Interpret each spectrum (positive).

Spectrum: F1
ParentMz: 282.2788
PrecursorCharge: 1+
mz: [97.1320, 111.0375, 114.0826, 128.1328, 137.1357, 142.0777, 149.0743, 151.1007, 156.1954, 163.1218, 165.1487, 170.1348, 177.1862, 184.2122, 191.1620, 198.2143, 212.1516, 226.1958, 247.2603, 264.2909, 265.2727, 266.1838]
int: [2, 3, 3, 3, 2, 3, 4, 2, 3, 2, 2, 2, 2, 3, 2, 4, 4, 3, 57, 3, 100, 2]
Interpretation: Tentative composition C18H36NO+. Much of the strong signal is not assigned to this ion. It comes off at 10.7 min.

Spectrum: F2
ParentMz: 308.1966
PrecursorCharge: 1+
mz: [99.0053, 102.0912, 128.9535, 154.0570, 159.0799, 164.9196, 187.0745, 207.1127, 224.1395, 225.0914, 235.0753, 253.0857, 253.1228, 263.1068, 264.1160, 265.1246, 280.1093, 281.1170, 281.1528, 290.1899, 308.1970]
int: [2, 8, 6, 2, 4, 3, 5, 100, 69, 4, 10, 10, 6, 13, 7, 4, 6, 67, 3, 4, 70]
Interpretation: Likely formula C16H25N3O3 ([M+H]+, ion C16H26N3O3+). This scan alone may not settle the call. It comes off at 10.8 min.

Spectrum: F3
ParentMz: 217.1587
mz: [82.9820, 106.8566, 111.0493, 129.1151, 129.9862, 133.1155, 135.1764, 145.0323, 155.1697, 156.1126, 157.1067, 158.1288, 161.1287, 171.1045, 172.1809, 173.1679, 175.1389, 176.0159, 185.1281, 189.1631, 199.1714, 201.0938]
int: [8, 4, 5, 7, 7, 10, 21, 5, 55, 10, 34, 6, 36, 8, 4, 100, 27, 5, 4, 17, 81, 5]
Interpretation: Ion formula C15H21O+; adduct and structure open. This scan alone may not settle the call. Much of the strong signal is not assigned to this ion. It comes off at 12.8 min.

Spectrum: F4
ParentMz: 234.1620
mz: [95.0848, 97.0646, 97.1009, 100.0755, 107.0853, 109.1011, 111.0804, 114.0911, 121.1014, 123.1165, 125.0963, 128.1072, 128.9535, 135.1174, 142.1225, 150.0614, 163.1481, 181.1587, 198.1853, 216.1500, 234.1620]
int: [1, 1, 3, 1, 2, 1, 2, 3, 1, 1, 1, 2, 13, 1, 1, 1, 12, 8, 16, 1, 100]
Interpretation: Tentative composition C12H25ClNO+. This scan alone may not settle the call. It comes off at 10.3 min.

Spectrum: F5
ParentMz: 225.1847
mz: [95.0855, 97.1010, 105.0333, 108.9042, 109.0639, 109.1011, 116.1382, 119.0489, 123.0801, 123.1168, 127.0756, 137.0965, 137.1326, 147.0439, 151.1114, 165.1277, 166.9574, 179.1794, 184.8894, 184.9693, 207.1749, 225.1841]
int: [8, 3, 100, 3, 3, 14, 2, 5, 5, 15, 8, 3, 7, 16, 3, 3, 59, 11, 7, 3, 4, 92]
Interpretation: Main product ions: 123.1168 C9H15+, 109.1011 C8H13+. Likely formula C14H24O2 ([M+H]+, ion C14H25O2+). It comes off at 13.2 min.

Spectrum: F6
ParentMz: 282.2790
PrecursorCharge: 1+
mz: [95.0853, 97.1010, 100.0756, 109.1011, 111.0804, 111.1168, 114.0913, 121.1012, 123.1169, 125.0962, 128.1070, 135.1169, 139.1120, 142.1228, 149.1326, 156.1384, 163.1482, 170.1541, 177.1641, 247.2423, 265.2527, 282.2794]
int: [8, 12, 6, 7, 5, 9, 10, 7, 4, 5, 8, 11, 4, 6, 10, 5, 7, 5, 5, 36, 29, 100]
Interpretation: A weak lead: FA 18:1 amide, C18H35NO, [M+H]+. It comes off at 13.1 min.

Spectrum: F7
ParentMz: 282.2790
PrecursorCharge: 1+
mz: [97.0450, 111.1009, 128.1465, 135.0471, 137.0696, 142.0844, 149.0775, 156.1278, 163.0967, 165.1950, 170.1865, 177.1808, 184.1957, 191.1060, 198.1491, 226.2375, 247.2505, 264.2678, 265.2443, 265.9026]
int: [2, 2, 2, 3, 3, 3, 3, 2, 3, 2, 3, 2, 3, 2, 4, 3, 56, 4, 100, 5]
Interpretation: Tentative composition C18H36NO+. Much of the strong signal is not assigned to this ion. It comes off at 12.1 min.

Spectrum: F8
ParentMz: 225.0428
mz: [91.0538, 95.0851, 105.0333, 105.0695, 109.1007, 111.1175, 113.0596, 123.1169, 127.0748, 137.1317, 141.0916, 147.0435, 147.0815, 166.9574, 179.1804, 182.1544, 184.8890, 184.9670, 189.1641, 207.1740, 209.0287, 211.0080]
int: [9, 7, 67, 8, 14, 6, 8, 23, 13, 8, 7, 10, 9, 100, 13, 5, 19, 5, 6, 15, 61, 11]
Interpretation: Small ions: 113.0596 C6H9O2+, 105.0695 C8H9+, 91.0538 C7H7+. It comes off at 11.9 min.

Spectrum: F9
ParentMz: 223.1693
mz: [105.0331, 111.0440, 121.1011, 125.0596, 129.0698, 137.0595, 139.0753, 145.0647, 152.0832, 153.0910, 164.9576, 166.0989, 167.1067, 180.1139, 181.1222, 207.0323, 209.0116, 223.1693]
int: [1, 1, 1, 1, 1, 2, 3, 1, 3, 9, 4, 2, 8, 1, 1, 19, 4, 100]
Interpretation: Reads as siloxane background ion. It comes off at 11.5 min.

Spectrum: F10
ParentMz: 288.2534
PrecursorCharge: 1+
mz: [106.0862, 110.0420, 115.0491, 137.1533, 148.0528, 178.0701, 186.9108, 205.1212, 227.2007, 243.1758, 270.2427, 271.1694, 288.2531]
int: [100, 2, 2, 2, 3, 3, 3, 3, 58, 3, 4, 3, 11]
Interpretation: Main product ions: 227.2007 C14H27O2+, 106.0862 C4H12NO2+. Likely Lauryl diethanolamide, CCCCCCCCCCCC(=O)N(CCO)CCO or a close isomer (C16H33NO3, [M+H]+). Class: Fatty Acyls. It comes off at 12.6 min.
Ranked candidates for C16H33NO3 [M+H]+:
- 43% Lauryl diethanolamide, CCCCCCCCCCCC(=O)N(CCO)CCO
- 57% not listed

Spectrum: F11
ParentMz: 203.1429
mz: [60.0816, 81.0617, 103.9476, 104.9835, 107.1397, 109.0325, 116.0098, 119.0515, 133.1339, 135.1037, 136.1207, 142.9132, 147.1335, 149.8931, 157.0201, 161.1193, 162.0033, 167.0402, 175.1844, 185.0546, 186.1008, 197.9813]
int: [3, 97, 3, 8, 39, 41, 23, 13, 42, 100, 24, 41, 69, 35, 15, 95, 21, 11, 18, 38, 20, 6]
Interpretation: Ion formula C14H19O+; adduct and structure open. This scan alone may not settle the call. Much of the strong signal is not assigned to this ion. It comes off at 10.5 min.

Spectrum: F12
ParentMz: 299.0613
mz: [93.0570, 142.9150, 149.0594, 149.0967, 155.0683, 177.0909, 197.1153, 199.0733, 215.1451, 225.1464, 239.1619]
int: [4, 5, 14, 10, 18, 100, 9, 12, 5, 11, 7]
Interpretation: Candidate ion formulas, none certain: C13H16ClN2O2S+ (score 0.22, explains 47%). It comes off at 12.1 min.

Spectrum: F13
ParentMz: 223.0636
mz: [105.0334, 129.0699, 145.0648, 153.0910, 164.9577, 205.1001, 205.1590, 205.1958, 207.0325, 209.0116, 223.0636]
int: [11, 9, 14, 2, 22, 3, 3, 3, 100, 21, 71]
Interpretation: Reads as siloxane background ion. It comes off at 10.4 min.

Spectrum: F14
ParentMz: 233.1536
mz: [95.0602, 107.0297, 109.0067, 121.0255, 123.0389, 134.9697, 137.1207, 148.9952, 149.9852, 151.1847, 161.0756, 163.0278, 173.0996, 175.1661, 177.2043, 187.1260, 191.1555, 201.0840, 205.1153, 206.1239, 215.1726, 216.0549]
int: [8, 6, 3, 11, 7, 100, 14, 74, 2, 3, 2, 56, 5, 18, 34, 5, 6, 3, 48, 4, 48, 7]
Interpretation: Tentative composition C15H21O2+. This scan alone may not settle the call. Much of the strong signal is not assigned to this ion. It comes off at 12.7 min.

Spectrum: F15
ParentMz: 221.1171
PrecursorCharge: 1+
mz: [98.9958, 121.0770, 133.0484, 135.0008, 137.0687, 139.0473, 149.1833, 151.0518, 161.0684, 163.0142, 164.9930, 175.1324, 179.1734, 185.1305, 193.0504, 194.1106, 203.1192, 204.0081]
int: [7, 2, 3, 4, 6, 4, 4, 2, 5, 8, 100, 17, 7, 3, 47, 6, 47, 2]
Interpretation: Ion formula C13H17O3+; adduct and structure open. This scan alone may not settle the call. Much of the strong signal is not assigned to this ion. It comes off at 10.6 min.

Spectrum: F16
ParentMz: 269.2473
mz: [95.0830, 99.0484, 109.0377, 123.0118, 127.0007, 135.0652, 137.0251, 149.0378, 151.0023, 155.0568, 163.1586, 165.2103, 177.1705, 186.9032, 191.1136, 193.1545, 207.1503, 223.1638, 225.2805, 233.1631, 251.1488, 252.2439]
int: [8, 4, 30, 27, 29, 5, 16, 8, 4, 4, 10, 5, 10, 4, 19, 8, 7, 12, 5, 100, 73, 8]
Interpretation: Ion formula C17H33O2+; adduct and structure open. This scan alone may not settle the call. Much of the strong signal is not assigned to this ion. It comes off at 12.8 min.

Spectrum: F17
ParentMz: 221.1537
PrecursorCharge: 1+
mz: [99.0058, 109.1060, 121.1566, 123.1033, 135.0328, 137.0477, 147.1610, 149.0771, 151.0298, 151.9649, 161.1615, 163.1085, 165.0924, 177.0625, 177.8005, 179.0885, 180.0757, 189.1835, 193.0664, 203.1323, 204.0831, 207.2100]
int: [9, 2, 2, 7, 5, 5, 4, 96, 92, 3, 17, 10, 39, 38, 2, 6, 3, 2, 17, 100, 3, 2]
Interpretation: Ion formula C14H21O2+; adduct and structure open. This scan alone may not settle the call. Much of the strong signal is not assigned to this ion. It comes off at 12.7 min.

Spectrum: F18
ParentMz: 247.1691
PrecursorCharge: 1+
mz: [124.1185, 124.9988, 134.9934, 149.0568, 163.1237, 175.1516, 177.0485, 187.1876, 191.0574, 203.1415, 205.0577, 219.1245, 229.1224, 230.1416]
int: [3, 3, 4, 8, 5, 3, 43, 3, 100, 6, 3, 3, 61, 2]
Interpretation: Ion formula C16H23O2+; adduct and structure open. This scan alone may not settle the call. Much of the strong signal is not assigned to this ion. It comes off at 12.4 min.

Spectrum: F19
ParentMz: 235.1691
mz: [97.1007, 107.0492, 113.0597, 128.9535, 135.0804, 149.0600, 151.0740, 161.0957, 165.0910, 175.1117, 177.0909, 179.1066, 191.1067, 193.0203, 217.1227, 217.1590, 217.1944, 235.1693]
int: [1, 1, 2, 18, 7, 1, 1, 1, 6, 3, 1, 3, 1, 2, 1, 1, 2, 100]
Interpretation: Fragments: 165.0910 C10H13O2+, 135.0804 C9H11O+. Likely formula C15H22O2 ([M+H]+, ion C15H23O2+). It comes off at 11.3 min.

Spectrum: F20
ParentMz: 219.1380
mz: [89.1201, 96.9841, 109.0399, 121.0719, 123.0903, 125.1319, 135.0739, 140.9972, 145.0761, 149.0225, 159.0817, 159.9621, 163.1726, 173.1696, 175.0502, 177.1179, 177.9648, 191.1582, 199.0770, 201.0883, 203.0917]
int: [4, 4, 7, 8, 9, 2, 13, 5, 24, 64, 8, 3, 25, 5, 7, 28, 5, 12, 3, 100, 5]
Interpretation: Small ions: 145.0761 C9H9N2+. It comes off at 11.2 min.

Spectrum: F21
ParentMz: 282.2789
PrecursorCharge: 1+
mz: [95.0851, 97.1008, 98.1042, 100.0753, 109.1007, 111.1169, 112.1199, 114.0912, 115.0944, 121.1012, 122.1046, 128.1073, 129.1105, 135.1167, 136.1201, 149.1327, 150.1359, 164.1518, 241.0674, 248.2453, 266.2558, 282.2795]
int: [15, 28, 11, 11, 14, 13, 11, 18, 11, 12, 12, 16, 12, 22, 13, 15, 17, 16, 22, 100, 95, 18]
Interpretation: Main product ions: 135.1167 C10H15+, 128.1073 C7H14NO+, 114.0912 C6H12NO+, 97.1008 C7H13+. Ion formula C18H36NO+; adduct and structure open. Much of the strong signal is not assigned to this ion. It comes off at 11.8 min.

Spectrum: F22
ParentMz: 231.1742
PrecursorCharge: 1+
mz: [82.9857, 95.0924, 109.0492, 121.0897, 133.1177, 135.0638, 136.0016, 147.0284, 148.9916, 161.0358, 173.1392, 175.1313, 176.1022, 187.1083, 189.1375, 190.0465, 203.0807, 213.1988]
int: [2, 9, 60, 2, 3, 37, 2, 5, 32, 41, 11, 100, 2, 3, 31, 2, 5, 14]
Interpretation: Ion formula C16H23O+; adduct and structure open. This scan alone may not settle the call. Much of the strong signal is not assigned to this ion. It comes off at 11.4 min.

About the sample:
Species: Homo sapiens
Instrument: LTQ Orbitrap Velos
Sample: method: lipidomics, positive mode; material: Calu-3 2B4 cells; treatment: MERS-CoV delta4b mutant infection; time: 0 hours
Data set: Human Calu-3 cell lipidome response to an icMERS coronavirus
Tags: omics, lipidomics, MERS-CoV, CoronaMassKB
